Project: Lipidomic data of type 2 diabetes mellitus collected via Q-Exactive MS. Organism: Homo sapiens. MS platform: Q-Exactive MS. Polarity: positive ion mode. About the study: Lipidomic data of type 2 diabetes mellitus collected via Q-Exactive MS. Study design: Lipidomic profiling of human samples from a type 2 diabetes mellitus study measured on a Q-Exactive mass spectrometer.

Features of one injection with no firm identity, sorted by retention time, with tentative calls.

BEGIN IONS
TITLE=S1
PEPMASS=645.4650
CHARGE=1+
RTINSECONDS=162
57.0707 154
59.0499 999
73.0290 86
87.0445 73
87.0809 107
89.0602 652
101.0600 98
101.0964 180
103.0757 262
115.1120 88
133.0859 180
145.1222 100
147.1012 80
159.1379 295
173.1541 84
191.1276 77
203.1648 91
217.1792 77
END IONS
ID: By mass alone: 173.1541 C10H21O2+, 133.0859 C6H13O3+, 115.1120 C7H15O+, 103.0757 C5H11O2+, 101.0964 C6H13O+, 101.0600 C5H9O2+, 89.0602 C4H9O2+, 87.0809 C5H11O+, 87.0445 C4H7O2+, 73.0290 C3H5O2+.

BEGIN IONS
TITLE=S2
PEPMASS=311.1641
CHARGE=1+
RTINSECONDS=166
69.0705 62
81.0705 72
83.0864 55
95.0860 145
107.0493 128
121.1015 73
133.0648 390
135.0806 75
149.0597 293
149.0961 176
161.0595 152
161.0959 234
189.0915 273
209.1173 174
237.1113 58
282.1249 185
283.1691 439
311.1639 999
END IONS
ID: Composition C20H23O3+; not identified further. (p = 0.98).
Annotated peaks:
  311.1639: C20H23O3+ (precursor)
  282.1249: C18H18O3+•
  209.1173: C12H17O3+
  189.0915: C12H13O2+
  161.0959: C11H13O+
  161.0595: C10H9O2+
  149.0961: C10H13O+
  149.0597: C9H9O2+
  135.0806: C9H11O+
  133.0648: C9H9O+
  121.1015: C9H13+
  107.0493: C7H7O+
  95.0860: C7H11+
  83.0864: C6H11+
  81.0705: C6H9+
  69.0705: C5H9+

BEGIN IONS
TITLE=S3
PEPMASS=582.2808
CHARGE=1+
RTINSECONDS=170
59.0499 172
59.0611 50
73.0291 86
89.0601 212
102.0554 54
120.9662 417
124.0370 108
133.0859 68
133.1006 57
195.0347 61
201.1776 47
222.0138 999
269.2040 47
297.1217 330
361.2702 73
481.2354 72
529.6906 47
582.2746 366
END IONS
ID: Ion C27H46NNaO9P+, likely [M+Na]+ of C27H46NO9P; structure open. Likely class: Glycerophospholipids. (p = 0.84).
Candidates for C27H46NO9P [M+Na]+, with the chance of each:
  CCCCCC=CCC=CCC=CCC=CCCCC(=O)OC(CO)COP(=O)(O)OCC(N)C(=O)OC (in silico) 4%
  CCCCCC=CCC=CCC=CCC=CCCCC(=O)OC(CO)COP(=O)(O)OCCNCC(=O)O (in silico) 3%
  CCCCCC=CCC=CCC=CCC=CCCCC(=O)OCC(O)COP(=O)(O)OCCNCC(=O)O (in silico) 3%
  other 90%
Annotated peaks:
  297.1217: C14H19NO6+•
  222.0138: C4H10NNaO6P+
  133.1006: C10H13+
  133.0859: C6H13O3+
  124.0370: C4H7NNaO2+
  102.0554: C4H8NO2+
  89.0601: C4H9O2+
  73.0291: C3H5O2+
  59.0499: C3H7O+

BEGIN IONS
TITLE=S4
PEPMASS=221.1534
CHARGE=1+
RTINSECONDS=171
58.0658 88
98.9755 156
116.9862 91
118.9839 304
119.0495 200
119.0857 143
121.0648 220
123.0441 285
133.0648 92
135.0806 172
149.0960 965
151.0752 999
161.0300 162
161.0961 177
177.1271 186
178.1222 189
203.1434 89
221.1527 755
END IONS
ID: By mass alone: 161.0961 C11H13O+, 135.0806 C9H11O+, 133.0648 C9H9O+, 123.0441 C7H7O2+, 121.0648 C8H9O+, 119.0857 C9H11+.

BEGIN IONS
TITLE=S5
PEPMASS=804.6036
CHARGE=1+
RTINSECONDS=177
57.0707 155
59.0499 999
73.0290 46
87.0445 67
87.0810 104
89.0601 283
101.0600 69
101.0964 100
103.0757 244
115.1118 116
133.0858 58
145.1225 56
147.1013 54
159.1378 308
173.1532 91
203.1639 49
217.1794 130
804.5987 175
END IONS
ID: Ion formula probably C40H86NO14+. (p = 0.62).
Annotated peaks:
  804.5987: C40H86NO14+ (precursor)
  203.1639: C11H23O3+
  173.1532: C10H21O2+
  159.1378: C9H19O2+
  147.1013: C7H15O3+
  145.1225: C8H17O2+
  133.0858: C6H13O3+
  115.1118: C7H15O+
  103.0757: C5H11O2+
  101.0964: C6H13O+
  101.0600: C5H9O2+
  89.0601: C4H9O2+
  87.0810: C5H11O+
  87.0445: C4H7O2+
  73.0290: C3H5O2+
  59.0499: C3H7O+
  57.0707: C4H9+

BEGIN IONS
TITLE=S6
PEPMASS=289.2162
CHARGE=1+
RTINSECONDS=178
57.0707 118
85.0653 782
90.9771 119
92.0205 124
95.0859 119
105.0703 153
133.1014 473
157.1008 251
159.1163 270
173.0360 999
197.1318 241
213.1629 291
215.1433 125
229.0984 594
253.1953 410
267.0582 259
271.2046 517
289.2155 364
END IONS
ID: Composition C19H29O2+; not identified further.

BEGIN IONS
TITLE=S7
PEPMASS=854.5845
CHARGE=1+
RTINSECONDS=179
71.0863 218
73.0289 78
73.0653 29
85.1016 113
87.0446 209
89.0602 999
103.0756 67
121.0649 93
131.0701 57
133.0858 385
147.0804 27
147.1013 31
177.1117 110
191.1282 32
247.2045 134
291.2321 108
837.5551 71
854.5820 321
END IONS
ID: Tentatively CCCCCCCCCc1ccc(OCCOCCOCCOCCOCCOCCOCCOCCOCCOCCOCCOCCOCCOCCO)cc1 or a related isomer (C43H80O15, [M+NH4]+). (p = 0.52).
Candidates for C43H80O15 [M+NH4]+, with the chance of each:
  CCCCCCCCCc1ccc(OCCOCCOCCOCCOCCOCCOCCOCCOCCOCCOCCOCCOCCOCCO)cc1 33%
  CCC(C)CCC(CC)c1ccc(OCCOCCOCCOCCOCCOCCOCCOCCOCCOCCOCCOCCOCCOCCO)cc1 6%
  CCCCCCC(C)(C)c1ccc(OCCOCCOCCOCCOCCOCCOCCOCCOCCOCCOCCOCCOCCOCCO)cc1 4%
  other 57%
Annotated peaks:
  854.5820: C43H84NO15+ (precursor)
  291.2321: C19H31O2+
  133.0858: C6H13O3+
  131.0701: C6H11O3+
  121.0649: C8H9O+
  103.0756: C5H11O2+
  89.0602: C4H9O2+
  87.0446: C4H7O2+
  85.1016: C6H13+
  73.0289: C3H5O2+
  71.0863: C5H11+

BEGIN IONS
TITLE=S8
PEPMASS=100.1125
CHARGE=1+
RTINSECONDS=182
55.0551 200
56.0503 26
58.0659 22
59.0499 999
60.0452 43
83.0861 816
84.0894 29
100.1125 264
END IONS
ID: Composition C6H14N+; not identified further. (p = 0.97).
Annotated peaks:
  100.1125: C6H14N+ (precursor)
  83.0861: C6H11+ loss of NH3
  55.0551: C4H7+ loss of C2H7N

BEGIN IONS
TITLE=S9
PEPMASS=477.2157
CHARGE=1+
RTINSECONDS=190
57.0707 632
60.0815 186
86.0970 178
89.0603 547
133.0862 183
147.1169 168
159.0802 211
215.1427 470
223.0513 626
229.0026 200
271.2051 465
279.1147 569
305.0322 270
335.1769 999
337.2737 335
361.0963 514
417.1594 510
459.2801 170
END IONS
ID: By mass alone: 147.1169 C11H15+, 133.0862 C6H13O3+, 89.0603 C4H9O2+, 86.0970 C5H12N+.

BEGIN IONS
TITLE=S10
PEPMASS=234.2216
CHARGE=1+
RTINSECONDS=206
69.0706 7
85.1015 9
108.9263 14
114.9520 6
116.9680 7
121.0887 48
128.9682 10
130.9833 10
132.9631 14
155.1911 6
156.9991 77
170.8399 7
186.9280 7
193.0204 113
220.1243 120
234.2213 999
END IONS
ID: By mass alone: 85.1015 C6H13+, 69.0706 C5H9+.

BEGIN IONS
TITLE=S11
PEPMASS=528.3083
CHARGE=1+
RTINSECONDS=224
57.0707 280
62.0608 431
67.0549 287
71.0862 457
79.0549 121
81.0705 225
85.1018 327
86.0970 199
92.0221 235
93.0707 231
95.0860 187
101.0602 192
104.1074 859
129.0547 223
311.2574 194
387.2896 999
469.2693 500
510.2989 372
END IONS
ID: Likely the lipid LPE 22:5 (C27H46NO7P, [M+H]+). (p = 0.79).
Annotated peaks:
  510.2989: C27H45NO6P+ loss of H2O
  387.2896: C25H39O3+
  129.0547: C6H9O3+
  104.1074: C5H14NO+
  101.0602: C5H9O2+
  95.0860: C7H11+
  93.0707: C7H9+
  86.0970: C5H12N+
  85.1018: C6H13+
  81.0705: C6H9+
  79.0549: C6H7+
  71.0862: C5H11+
  67.0549: C5H7+
  62.0608: C2H8NO+
  57.0707: C4H9+

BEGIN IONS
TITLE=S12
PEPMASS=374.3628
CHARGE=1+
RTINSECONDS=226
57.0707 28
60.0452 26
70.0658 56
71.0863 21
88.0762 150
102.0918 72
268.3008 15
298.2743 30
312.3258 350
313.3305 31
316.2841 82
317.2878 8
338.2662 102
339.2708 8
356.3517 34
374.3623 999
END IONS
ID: Composition C22H48NO3+; not identified further.

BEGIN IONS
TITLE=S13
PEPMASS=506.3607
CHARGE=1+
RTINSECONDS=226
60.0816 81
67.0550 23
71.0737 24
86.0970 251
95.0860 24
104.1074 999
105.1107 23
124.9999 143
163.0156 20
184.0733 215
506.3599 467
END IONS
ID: Likely the lipid LPC O-18:2 (C26H52NO6P, [M+H]+). (p = 0.78).
Annotated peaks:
  506.3599: C26H53NO6P+ (precursor)
  184.0733: C5H15NO4P+
  124.9999: C2H6O4P+
  104.1074: C5H14NO+
  86.0970: C5H12N+
  60.0816: C3H10N+

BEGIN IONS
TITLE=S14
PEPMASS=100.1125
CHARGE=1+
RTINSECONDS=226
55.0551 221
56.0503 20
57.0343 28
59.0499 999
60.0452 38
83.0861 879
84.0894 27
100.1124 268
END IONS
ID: Composition C6H14N+; not identified further. (p = 0.97).
Annotated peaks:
  100.1124: C6H14N+ (precursor)
  83.0861: C6H11+ loss of NH3
  55.0551: C4H7+ loss of C2H7N

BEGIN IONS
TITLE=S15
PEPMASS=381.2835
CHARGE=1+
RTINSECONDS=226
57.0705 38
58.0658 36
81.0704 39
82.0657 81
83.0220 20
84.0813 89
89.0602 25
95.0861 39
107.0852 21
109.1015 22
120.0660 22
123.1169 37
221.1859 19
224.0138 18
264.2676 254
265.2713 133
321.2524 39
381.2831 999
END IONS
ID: By mass alone: 123.1169 C9H15+, 120.0660 C4H10NO3+, 109.1015 C8H13+, 95.0861 C7H11+, 89.0602 C4H9O2+, 84.0813 C5H10N+, 82.0657 C5H8N+, 81.0704 C6H9+, 57.0705 C4H9+.
